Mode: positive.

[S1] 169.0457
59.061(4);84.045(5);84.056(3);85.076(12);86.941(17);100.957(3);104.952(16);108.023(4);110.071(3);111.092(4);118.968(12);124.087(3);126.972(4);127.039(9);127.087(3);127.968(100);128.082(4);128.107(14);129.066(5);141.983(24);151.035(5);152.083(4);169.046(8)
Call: Unassigned. Observed at 1527 s.

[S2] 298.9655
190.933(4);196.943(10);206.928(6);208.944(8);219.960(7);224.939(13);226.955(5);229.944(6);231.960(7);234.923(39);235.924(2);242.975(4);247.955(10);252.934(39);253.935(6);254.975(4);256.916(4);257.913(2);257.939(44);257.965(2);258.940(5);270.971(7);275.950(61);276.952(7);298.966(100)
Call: Likely inorganic or metal-containing ion. Confidence 0.65. Observed at 1528 s.

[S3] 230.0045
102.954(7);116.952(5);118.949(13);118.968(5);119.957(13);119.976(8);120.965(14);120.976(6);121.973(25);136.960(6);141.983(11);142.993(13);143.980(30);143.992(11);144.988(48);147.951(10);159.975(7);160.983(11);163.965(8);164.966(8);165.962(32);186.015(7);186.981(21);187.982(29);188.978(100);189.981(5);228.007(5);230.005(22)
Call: Likely inorganic or metal-containing ion. Confidence 0.80. Observed at 1526 s.

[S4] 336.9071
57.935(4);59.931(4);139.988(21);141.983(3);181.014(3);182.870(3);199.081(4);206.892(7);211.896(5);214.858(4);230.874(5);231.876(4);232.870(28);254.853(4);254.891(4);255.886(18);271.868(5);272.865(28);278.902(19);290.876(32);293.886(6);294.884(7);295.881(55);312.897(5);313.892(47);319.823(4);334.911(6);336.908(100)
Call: Likely inorganic or metal-containing ion. Confidence 0.80. Observed at 1527 s.

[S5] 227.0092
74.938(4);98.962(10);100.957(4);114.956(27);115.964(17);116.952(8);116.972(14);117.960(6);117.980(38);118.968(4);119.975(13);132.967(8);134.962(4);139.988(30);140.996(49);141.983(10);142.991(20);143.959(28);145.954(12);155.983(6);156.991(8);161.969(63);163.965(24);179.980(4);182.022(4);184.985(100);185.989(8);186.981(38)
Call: Likely inorganic or metal-containing ion. Confidence 0.65. Observed at 1528 s.

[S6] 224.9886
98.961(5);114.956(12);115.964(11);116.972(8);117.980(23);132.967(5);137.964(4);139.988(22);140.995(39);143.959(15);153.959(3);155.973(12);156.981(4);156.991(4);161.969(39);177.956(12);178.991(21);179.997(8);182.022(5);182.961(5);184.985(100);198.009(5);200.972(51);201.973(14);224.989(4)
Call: Likely inorganic or metal-containing ion. Confidence 0.65. Observed at 1526 s.

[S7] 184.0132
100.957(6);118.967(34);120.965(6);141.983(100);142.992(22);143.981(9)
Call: Likely inorganic or metal-containing ion. Confidence 0.80. Observed at 1530 s.

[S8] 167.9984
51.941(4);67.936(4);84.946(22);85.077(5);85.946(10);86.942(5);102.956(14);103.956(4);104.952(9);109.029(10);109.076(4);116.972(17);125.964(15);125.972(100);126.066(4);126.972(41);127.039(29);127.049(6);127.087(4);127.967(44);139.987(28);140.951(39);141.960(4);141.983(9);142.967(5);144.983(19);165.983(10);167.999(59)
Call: Likely inorganic or metal-containing ion. Confidence 0.80. Observed at 1529 s.

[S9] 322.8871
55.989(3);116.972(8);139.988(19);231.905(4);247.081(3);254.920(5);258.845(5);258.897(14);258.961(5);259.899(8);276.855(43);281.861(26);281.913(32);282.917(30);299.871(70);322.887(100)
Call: Likely inorganic or metal-containing ion. Confidence 0.65. Observed at 1529 s.

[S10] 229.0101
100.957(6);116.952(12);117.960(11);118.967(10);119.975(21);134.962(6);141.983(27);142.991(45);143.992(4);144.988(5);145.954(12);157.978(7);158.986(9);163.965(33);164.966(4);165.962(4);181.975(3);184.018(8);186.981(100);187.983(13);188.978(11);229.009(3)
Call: Likely inorganic or metal-containing ion. Confidence 0.80. Observed at 1526 s.

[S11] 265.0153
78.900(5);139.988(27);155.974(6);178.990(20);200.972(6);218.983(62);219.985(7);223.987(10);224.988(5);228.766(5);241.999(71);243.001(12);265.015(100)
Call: Likely inorganic or metal-containing ion. Confidence 0.65. Observed at 1528 s.

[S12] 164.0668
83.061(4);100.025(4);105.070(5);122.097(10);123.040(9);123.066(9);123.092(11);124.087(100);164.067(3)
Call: By mass alone: 105.070 C8H9+. Observed at 1528 s.

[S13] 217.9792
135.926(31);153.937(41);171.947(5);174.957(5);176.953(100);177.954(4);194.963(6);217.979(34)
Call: Likely inorganic or metal-containing ion. Confidence 0.80. Observed at 1528 s.

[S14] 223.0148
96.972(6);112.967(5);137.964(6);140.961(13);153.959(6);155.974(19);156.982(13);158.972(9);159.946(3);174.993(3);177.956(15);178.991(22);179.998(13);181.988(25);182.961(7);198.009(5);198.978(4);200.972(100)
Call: Likely inorganic or metal-containing ion. Confidence 0.80. Observed at 1529 s.

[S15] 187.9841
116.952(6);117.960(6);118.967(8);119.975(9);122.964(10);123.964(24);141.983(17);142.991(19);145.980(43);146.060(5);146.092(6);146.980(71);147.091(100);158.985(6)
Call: Likely inorganic or metal-containing ion. Confidence 0.65. Observed at 1529 s.

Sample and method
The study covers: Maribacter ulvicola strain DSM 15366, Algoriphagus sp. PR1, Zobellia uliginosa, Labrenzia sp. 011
Extract: SPE with methanol steps (20, 50, 100%)
Medium: marine broth
Dataset: SPE extracts of four marine bacteria cultured in marine broth
Keywords: Marine bacteria
